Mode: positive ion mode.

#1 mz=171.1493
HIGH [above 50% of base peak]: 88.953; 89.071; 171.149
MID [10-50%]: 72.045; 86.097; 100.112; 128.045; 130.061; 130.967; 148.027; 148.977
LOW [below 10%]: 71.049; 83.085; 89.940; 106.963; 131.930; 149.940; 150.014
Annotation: Tentative composition C9H19N2O+. Retention time: 319 s.

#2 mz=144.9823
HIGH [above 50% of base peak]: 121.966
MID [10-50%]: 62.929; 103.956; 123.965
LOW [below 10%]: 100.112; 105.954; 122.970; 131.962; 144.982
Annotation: Reads as inorganic or metal-containing ion. Confidence 0.80. Retention time: 322 s.

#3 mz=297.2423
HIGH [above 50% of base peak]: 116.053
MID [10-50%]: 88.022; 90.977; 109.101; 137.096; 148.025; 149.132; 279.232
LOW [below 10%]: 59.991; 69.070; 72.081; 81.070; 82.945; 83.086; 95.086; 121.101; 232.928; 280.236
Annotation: The ion is C18H33O3+. Some main peaks are unassigned, so the spectrum may be mixed. Retention time: 322 s.

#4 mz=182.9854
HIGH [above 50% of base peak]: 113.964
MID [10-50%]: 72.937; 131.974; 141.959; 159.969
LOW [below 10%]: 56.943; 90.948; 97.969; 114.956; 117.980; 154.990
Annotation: Reads as inorganic or metal-containing ion. Confidence 0.80. Retention time: 322 s.

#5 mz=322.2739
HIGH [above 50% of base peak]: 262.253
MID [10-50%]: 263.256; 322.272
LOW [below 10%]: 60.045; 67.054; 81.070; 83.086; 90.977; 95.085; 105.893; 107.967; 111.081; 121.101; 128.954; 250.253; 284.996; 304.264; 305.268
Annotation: Tentatively the lipid Cer 20:2;O2 (C20H37NO3, [M+H-H2O]+). Confidence 0.72. Retention time: 323 s.
Peak formulas, by exact mass: 60.045 C2H6NO+; 67.054 C5H7+; 81.070 C6H9+; 95.085 C7H11+; 121.101 C9H13+; 250.253 C17H32N+ (loss of C3H4O2); 262.253 C18H32N+ (loss of C2H4O2); 304.264 C20H34NO+ (loss of H2O); 322.272 C20H36NO2+ (precursor)

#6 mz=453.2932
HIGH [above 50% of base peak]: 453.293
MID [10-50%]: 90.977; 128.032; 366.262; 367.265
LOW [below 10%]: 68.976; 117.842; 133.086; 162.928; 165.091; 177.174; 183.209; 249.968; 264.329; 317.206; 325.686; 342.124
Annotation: Tentative composition C22H42N2NaO6+. Retention time: 324 s.

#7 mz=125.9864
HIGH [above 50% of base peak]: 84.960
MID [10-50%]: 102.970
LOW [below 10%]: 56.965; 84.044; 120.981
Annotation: Likely calcium adduct ion: CaC3H4NO2+. Confidence 0.65. Retention time: 324 s.

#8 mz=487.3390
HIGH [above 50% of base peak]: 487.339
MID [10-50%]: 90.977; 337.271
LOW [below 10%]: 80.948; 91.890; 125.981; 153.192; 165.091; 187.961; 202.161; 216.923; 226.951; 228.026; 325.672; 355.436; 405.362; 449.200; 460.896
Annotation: Tentative composition C28H48NaO5+. Another ion of the same compound would help confirm this. Retention time: 324 s.

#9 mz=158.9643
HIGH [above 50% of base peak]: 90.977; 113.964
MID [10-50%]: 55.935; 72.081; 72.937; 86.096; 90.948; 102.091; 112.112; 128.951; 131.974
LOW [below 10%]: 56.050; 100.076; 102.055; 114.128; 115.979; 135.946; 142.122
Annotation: Reads as inorganic or metal-containing ion. Confidence 0.80. Retention time: 325 s.

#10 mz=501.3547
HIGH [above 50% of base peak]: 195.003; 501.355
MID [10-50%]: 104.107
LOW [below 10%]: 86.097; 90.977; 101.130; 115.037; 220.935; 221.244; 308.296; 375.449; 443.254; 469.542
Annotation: The ion is C29H50NaO5+. Another ion of the same compound would help confirm this. Some main peaks are unassigned, so the spectrum may be mixed. Retention time: 326 s.

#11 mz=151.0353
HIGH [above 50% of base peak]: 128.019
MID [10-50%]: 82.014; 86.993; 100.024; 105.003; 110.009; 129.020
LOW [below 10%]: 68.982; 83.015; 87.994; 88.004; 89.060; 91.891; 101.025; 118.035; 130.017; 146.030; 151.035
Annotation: Likely magnesium adduct ion: MgC5H7N2O2+. Confidence 0.79. Retention time: 327 s.

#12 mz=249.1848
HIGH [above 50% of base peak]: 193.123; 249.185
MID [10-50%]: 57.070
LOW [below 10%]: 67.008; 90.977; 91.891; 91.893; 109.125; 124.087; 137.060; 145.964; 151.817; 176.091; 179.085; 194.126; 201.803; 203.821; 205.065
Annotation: Tentatively 3',5'-Bis(tert-butyl)-4'-hydroxyacetophenone, CC(=O)c1cc(C(C)(C)C)c(O)c(C(C)(C)C)c1 (C16H24O2, [M+H]+). A better scan would help confirm this. Confidence 0.63. Retention time: 327 s.
Ranked candidates for C16H24O2 [M+H]+: 3',5'-Bis(tert-butyl)-4'-hydroxyacetophenone, CC(=O)c1cc(C(C)(C)C)c(O)c(C(C)(C)C)c1: 0.63; 3,5-ditert-butyl-2-methoxybenzaldehyde, COc1c(C=O)cc(C(C)(C)C)cc1C(C)(C)C: 0.04; not listed: 0.33
Peak formulas, by exact mass: 57.070 C4H9+; 137.060 C8H9O2+; 193.123 C12H17O2+ (loss of C4H8); 249.185 C16H25O2+ (precursor)

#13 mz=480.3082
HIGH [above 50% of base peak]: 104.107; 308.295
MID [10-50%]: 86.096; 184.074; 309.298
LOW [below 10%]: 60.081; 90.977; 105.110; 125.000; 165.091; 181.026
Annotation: Tentatively GP-NAE 18:1, CCCCCCCCC=CCCCCCCCC(=O)NCCOP(=O)(O)OCC(O)CO or a related isomer (C23H46NO7P, [M+H]+). Class: Glycerophospholipids. Confidence 0.59. Retention time: 328 s.
Ranked candidates for C23H46NO7P [M+H]+: GP-NAE 18:1, CCCCCCCCC=CCCCCCCCC(=O)NCCOP(=O)(O)OCC(O)CO: 0.59; not listed: 0.41
Peak formulas, by exact mass: 86.096 C5H12N+; 104.107 C5H14NO+; 125.000 C2H6O4P+; 165.091 C10H13O2+; 181.026 C5H10O5P+; 184.074 C5H15NO4P+; 308.295 C20H38NO+

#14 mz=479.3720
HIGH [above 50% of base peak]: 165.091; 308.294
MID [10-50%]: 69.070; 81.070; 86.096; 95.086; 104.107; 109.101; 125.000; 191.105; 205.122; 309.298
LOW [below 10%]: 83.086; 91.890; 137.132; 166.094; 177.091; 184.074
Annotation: Low-mass fragments fit 137.132 C10H17+, 109.101 C8H13+, 104.107 C5H14NO+, 95.086 C7H11+, 86.096 C5H12N+, 83.086 C6H11+, 81.070 C6H9+, 69.070 C5H9+. Retention time: 330 s.

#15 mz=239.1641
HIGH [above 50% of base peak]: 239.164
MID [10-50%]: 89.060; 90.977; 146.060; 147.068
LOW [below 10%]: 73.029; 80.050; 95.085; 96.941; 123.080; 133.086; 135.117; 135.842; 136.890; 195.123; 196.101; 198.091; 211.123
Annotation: The ion is C14H23O3+. A better scan would help confirm this. Retention time: 331 s.

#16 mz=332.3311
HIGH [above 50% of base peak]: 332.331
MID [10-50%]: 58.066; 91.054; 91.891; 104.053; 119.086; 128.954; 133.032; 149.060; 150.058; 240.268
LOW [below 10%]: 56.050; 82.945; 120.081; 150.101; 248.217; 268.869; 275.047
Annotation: The ion is C23H42N+. Retention time: 332 s.

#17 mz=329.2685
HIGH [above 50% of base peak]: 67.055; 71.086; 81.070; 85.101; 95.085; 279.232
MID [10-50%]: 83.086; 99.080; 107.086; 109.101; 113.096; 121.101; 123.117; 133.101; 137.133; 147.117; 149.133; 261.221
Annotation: Tentatively the lipid FA 18:1;O2 methyl ester (C19H36O4, [M+H]+). Confidence 0.58. Retention time: 333 s.
Peak formulas, by exact mass: 67.055 C5H7+; 71.086 C5H11+; 81.070 C6H9+; 83.086 C6H11+; 85.101 C6H13+; 95.085 C7H11+; 99.080 C6H11O+; 107.086 C8H11+; 109.101 C8H13+; 113.096 C7H13O+; 121.101 C9H13+; 123.117 C9H15+; 133.101 C10H13+; 137.133 C10H17+; 147.117 C11H15+; 149.133 C11H17+; 261.221 C18H29O+ (loss of CH8O3); 279.232 C18H31O2+ (loss of CH6O2)

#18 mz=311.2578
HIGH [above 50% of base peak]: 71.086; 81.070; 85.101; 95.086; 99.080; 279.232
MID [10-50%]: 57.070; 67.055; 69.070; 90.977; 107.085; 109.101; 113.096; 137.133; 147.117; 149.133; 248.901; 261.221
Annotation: Tentatively the lipid FA 18:2;O methyl ester (C19H34O3, [M+H]+). Confidence 0.63. Retention time: 333 s.
Peak formulas, by exact mass: 57.070 C4H9+; 67.055 C5H7+; 69.070 C5H9+; 71.086 C5H11+; 81.070 C6H9+; 85.101 C6H13+; 95.086 C7H11+; 99.080 C6H11O+; 107.085 C8H11+; 109.101 C8H13+; 113.096 C7H13O+; 137.133 C10H17+; 147.117 C11H15+; 149.133 C11H17+; 261.221 C18H29O+ (loss of CH6O2); 279.232 C18H31O2+ (loss of CH4O)

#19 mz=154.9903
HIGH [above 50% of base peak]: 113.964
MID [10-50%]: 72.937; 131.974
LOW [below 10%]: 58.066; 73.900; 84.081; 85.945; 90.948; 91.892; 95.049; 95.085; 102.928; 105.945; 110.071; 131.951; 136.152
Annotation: Reads as inorganic or metal-containing ion. Confidence 0.80. Retention time: 334 s.

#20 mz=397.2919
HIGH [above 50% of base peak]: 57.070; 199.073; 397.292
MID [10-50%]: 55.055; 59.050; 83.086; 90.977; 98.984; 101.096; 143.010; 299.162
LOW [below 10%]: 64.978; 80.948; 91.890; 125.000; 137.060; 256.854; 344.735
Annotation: Low-mass fragments fit 137.060 C8H9O2+, 101.096 C6H13O+, 83.086 C6H11+, 59.050 C3H7O+, 57.070 C4H9+, 55.055 C4H7+. Tentative formulas, best first: C21H42NaO5+ 0.10. Retention time: 334 s.

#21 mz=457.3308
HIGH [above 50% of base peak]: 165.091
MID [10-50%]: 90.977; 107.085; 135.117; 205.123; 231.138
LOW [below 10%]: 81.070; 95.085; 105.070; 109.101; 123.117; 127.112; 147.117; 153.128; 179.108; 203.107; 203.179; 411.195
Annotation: The ion is C29H45O4+. A better scan would help confirm this. Confidence 0.96. Retention time: 336 s.
Ranked candidates for C29H44O4 [M+H]+: CC(=CCCC(C)=CCCC1(C)CCc2c(C)c(O)c(C)c(C)c2O1)CCC=C(CO)CO: 0.14; not listed: 0.86
Peak formulas, by exact mass: 81.070 C6H9+; 95.085 C7H11+; 105.070 C8H9+; 107.085 C8H11+; 109.101 C8H13+; 123.117 C9H15+; 127.112 C8H15O+; 135.117 C10H15+; 147.117 C11H15+; 153.128 C10H17O+; 165.091 C10H13O2+; 179.108 C11H15O2+; 203.107 C13H15O2+; 203.179 C15H23+; 205.123 C13H17O2+; 231.138 C15H19O2+

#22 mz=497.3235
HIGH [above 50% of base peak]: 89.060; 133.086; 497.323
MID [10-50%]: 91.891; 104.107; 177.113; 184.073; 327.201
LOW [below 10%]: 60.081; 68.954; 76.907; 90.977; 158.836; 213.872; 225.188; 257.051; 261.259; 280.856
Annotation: Tentative composition C29H46NaO5+. Another ion of the same compound would help confirm this. Confidence 0.89. Retention time: 336 s.
Peak formulas, by exact mass: 184.073 C9H12O4+•; 497.323 C29H46NaO5+ (precursor)

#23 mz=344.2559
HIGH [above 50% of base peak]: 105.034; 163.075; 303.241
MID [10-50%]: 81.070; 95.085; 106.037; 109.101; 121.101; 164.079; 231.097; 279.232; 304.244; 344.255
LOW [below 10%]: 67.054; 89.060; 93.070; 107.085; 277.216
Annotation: Likely the lipid NAE 18:3 (C20H35NO2, [M+Na]+). Another ion of the same compound would help confirm this. Confidence 0.87. Retention time: 336 s.
Peak formulas, by exact mass: 67.054 C5H7+; 81.070 C6H9+; 93.070 C7H9+; 95.085 C7H11+; 105.034 C7H5O+; 107.085 C8H11+; 109.101 C8H13+; 121.101 C9H13+; 163.075 C10H11O2+; 277.216 C18H29O2+ (loss of C2H6NNa); 279.232 C18H31O2+ (loss of C2H4NNa); 344.255 C20H35NNaO2+ (precursor)

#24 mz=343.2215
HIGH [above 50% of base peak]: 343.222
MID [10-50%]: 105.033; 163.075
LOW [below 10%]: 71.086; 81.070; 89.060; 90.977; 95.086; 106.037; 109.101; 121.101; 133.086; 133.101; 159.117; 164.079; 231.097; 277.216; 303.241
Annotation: Low-mass fragments fit 133.101 C10H13+, 133.086 C6H13O3+, 95.086 C7H11+, 89.060 C4H9O2+, 81.070 C6H9+. Retention time: 338 s.

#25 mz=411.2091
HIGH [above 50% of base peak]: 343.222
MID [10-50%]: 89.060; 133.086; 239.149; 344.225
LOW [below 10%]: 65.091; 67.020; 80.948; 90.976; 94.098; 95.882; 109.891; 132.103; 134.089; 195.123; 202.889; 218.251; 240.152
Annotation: Low-mass fragments fit 133.086 C6H13O3+, 89.060 C4H9O2+. Retention time: 338 s.

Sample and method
Sample origin: Homo sapiens
Mass spectrometer: Q Exactive
Study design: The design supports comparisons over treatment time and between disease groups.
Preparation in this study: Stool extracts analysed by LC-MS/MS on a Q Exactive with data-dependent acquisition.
Material: feces
Time: week 2
Clinical group: Crohn's disease
Data set: Untargeted Metabolomics Samples UCSD
